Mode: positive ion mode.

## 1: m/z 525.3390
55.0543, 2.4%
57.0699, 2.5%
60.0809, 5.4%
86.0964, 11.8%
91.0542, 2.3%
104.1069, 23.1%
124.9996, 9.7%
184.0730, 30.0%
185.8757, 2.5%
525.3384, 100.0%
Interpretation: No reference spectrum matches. No formula scored well. Small ions: 104.1069 C5H14NO+, 91.0542 C7H7+, 86.0964 C5H12N+, 60.0809 C3H10N+, 57.0699 C4H9+, 55.0543 C4H7+. Commonly read as 104.1069 (choline), though other structures fit. Eluted at 487 s.

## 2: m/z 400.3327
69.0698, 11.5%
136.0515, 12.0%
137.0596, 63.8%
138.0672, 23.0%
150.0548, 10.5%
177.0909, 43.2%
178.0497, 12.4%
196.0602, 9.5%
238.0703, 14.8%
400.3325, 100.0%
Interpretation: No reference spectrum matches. No formula scored well. Small ions: 137.0596 C8H9O2+, 69.0698 C5H9+. Eluted at 516 s.

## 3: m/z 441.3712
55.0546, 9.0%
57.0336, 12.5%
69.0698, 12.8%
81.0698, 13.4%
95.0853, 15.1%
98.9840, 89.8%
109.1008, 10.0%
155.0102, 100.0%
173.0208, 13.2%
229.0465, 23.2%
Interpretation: Ion formula C30H49O2+; adduct and structure open. A better scan would help confirm this. Much of the strong signal is not assigned to this ion. Eluted at 498 s.

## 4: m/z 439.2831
81.0697, 52.3% C6H9+
93.0698, 37.8% C7H9+
95.0855, 37.5% C7H11+
107.0853, 22.1% C8H11+
109.1011, 30.2% C8H13+
119.0854, 23.8% C9H11+
121.1009, 22.8% C9H13+
151.0751, 100.0% C9H11O2+
165.0909, 22.6% C10H13O2+
191.1059, 34.4% C12H15O2+
Interpretation: Best ion formula, uncertain: C28H39O4+. Eluted at 479 s.

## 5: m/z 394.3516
89.0596, 93.7%
133.0860, 32.7%
150.0552, 12.3%
151.0391, 19.9%
178.0496, 15.7%
179.0331, 30.4%
195.1225, 100.0% C8H19O5+
196.0599, 15.0%
358.1131, 12.7%
376.1229, 11.6%
Interpretation: Best ion formula, uncertain: C21H48NO5+. Eluted at 492 s.
Chance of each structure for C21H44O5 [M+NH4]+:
  2-[2-[2-(2-tridecoxyethoxy)ethoxy]ethoxy]ethanol, CCCCCCCCCCCCCOCCOCCOCCOCCO 0.39
  not listed 0.61

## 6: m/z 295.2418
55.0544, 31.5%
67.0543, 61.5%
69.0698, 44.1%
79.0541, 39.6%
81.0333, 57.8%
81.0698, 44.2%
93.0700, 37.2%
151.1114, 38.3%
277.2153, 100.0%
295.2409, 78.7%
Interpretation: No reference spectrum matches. No formula scored well. Small ions: 93.0700 C7H9+, 81.0698 C6H9+, 81.0333 C5H5O+, 79.0541 C6H7+, 69.0698 C5H9+, 67.0543 C5H7+, 55.0544 C4H7+. Eluted at 478 s.

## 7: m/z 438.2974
57.0700, 9.6% C4H9+
69.0697, 9.4% C5H9+
89.0595, 100.0%
133.0858, 49.7%
177.1117, 9.9%
239.1486, 92.4%
266.2841, 27.6% C18H36N+
284.2936, 17.1% C18H38NO+
420.2864, 8.6% C21H43NO5P+ (H2O lost)
438.3001, 31.6% C21H45NO6P+ precursor
Interpretation: A weak lead: LPE O-16:1, C21H44NO6P, [M+H]+. Eluted at 491 s.

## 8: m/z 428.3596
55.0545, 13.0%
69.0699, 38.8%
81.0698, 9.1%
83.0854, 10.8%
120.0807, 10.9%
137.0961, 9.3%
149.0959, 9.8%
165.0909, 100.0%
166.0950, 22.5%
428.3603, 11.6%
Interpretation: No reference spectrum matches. No formula scored well. Small ions: 149.0959 C10H13O+, 137.0961 C9H13O+, 120.0807 C8H10N+, 83.0854 C6H11+, 81.0698 C6H9+, 69.0699 C5H9+, 55.0545 C4H7+. Eluted at 508 s.

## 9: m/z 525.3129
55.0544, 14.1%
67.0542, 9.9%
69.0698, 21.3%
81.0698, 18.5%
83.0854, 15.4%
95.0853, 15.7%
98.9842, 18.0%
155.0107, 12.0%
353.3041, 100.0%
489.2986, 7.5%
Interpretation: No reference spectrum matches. No formula scored well. Small ions: 95.0853 C7H11+, 83.0854 C6H11+, 81.0698 C6H9+, 69.0698 C5H9+, 67.0542 C5H7+, 55.0544 C4H7+. Eluted at 526 s.

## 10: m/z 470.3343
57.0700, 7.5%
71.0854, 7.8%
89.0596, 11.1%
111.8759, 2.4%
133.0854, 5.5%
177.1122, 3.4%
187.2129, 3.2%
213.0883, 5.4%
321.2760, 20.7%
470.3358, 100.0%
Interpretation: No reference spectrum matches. No formula scored well. Small ions: 133.0854 C6H13O3+, 89.0596 C4H9O2+, 71.0854 C5H11+, 57.0700 C4H9+. Commonly read as 133.0854 (polyethylene glycol unit), 89.0596 (polyethylene glycol unit), though other structures fit. Eluted at 483 s.

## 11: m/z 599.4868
55.0544, 35.4% C4H7+
67.0542, 70.9% C5H7+
69.0698, 40.9% C5H9+
81.0697, 100.0% C6H9+
93.0697, 28.7% C7H9+
95.0854, 83.9% C7H11+
109.1011, 33.1% C8H13+
121.1009, 29.0% C9H13+
279.2310, 76.9% C18H31O2+
297.2415, 56.1% C18H33O3+
Interpretation: Best ion formula, uncertain: C35H67O7+. Eluted at 492 s.

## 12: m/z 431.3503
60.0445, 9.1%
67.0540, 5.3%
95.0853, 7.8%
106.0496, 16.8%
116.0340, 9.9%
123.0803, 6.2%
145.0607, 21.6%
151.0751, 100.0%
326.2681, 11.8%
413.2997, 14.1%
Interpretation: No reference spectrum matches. Candidate ion formulas, none certain: C28H47O3+ (53% of fragment height). Small ions: 145.0607 C5H9N2O3+, 123.0803 C8H11O+, 116.0340 C4H6NO3+, 106.0496 C3H8NO3+, 95.0853 C7H11+, 67.0540 C5H7+, 60.0445 C2H6NO+. Eluted at 484 s.

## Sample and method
Organism or sample type: Mus musculus
Instrument: Q Exactive
Preparation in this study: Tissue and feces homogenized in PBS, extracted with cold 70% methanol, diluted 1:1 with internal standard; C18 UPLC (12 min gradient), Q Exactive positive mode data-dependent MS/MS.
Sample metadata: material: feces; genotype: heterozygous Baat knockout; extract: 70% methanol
Data set: BAAT knockout mouse metabolome
